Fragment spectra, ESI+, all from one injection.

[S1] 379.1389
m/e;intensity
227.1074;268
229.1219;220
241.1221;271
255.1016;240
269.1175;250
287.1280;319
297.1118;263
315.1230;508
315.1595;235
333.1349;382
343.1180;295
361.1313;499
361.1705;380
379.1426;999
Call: Unassigned. RT = 4.3 min

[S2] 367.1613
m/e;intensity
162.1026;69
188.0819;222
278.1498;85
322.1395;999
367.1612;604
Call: Fragments with one fitting formula: 162.1026 C9H12N3+. RT = 4.3 min

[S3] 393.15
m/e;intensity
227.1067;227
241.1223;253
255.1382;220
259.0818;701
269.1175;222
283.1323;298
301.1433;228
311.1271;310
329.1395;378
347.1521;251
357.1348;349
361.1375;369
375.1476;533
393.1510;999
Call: No annotation. RT = 4.3 min

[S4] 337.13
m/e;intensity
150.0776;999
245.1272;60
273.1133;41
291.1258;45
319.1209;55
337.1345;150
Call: Probably not a sample metabolite as such: calcium adduct ion, CaC14H26O5Na+. Confidence 0.58. RT = 4.3 min

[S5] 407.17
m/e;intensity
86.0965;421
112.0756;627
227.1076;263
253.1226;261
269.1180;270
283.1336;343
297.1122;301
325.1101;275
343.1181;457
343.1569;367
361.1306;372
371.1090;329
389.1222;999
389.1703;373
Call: Fragments with one fitting formula: 112.0756 C6H10NO+, 86.0965 C5H12N+. Possible markers: 86.0965 (leucine or isoleucine immonium). RT = 4.3 min

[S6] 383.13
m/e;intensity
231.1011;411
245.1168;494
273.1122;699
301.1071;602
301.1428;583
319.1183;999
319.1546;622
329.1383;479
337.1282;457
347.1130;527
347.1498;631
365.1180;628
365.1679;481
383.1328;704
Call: Probably not a sample metabolite as such: calcium adduct ion, CaC18H28O4Cl+. Confidence 0.72. RT = 4.3 min

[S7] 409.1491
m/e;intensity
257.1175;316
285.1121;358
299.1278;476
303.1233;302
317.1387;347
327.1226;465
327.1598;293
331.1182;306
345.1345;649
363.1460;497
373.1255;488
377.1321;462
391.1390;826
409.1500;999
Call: Unknown. RT = 4.3 min

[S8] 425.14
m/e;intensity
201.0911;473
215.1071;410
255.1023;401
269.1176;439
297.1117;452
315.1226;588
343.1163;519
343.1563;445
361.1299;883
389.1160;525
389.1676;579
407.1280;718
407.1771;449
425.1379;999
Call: Probably not a sample metabolite as such: calcium adduct ion, CaC15H31NO8S+. Confidence 0.57. RT = 4.3 min

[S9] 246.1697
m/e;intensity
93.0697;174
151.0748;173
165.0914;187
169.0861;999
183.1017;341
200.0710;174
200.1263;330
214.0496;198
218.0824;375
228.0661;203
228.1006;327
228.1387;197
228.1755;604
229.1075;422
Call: Unassigned. RT = 4.3 min

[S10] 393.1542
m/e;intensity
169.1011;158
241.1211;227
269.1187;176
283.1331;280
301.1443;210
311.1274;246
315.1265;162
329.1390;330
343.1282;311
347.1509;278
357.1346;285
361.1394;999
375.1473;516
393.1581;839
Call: Fragments with one fitting formula: 169.1011 C13H13+. RT = 4.4 min

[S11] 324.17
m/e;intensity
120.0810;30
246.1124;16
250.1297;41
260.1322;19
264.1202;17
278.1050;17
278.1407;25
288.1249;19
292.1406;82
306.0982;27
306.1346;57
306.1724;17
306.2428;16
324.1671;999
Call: Reads as metal adduct ion. Confidence 0.63. RT = 4.4 min

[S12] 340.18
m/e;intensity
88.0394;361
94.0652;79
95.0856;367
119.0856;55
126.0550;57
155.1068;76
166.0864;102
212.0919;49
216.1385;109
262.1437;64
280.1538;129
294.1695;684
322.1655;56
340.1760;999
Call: Probably not a sample metabolite as such: calcium adduct ion, CaC16H30NO4+. Confidence 0.52. RT = 4.4 min

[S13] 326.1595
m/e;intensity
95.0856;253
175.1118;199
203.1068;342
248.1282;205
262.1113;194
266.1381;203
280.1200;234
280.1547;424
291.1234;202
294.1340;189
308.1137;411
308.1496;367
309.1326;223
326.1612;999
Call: Fragments with one fitting formula: 95.0856 C7H11+. RT = 4.4 min

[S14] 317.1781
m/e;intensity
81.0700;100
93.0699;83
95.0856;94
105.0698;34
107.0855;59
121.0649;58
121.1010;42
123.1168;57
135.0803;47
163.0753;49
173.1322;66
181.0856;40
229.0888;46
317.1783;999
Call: Fragments with one fitting formula: 173.1322 C13H17+, 123.1168 C9H15+, 121.1010 C9H13+, 107.0855 C8H11+, 105.0698 C8H9+, 95.0856 C7H11+, 93.0699 C7H9+, 81.0700 C6H9+. RT = 4.4 min

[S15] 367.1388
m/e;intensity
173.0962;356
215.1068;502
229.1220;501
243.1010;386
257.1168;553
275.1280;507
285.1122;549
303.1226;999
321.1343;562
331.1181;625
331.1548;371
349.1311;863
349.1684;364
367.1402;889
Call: Not annotated. RT = 4.4 min

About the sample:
Source given for the study: environmental samples
Instrument: Q Exactive
Preparation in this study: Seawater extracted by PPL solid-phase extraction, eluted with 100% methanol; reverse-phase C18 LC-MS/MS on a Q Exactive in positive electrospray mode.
Material: seawater dissolved organic matter
Method: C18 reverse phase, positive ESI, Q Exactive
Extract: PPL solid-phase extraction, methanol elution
Latitude and longitude as deposited: 34.85 N, 121.41 W
Title: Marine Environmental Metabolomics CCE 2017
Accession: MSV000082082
